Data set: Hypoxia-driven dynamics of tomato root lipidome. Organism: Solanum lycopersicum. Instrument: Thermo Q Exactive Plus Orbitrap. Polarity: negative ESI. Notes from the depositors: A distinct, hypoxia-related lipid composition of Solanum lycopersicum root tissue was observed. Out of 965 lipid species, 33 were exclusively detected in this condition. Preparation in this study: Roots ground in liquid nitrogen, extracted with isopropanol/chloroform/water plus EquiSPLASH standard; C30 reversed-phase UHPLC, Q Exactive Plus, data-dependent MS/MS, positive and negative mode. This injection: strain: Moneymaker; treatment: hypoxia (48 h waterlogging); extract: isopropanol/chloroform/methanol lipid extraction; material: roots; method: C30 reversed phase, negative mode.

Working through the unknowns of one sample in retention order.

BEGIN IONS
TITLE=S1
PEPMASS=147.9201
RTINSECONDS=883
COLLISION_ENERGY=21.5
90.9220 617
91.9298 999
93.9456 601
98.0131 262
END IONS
Likely inorganic or metal-containing ion.

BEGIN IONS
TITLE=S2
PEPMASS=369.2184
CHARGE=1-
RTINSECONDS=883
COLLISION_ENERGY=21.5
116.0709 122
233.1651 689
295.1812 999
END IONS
Tentative composition C22H29N2O3-. A better scan would help confirm this.
Assigned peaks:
116.0709 C5H10NO2-
233.1651 C14H21N2O- (loss of C8H8O2)
295.1812 C19H23N2O- (loss of C3H6O2)

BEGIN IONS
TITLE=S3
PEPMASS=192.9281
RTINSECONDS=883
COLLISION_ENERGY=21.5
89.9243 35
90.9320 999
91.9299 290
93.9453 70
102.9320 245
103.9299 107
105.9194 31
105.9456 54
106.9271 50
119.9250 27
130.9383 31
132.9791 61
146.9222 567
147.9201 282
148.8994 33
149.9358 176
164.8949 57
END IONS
Likely inorganic or metal-containing ion.

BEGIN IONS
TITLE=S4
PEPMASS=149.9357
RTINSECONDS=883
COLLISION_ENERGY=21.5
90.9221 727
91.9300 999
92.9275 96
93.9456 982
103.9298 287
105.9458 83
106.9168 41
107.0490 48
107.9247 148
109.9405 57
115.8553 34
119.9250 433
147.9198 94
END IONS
Likely inorganic or metal-containing ion.

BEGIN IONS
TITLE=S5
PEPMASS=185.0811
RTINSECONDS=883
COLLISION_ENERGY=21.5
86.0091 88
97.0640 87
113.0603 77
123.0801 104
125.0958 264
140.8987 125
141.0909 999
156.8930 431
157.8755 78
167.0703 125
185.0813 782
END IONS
Precursor loses H2O to 167.0703, CO2 to 141.0909.

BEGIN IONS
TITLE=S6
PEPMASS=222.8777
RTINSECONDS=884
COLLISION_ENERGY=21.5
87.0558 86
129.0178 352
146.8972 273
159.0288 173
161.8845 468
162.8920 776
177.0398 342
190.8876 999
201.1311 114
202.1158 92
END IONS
Likely inorganic or metal-containing ion.

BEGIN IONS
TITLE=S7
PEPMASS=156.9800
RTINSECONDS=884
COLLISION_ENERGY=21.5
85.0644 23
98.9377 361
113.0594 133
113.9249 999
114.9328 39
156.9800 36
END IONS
Likely inorganic or metal-containing ion.

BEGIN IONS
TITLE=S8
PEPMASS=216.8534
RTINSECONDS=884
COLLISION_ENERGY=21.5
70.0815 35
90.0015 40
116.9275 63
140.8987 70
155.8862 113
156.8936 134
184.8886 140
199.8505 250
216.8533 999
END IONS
Likely inorganic or metal-containing ion.
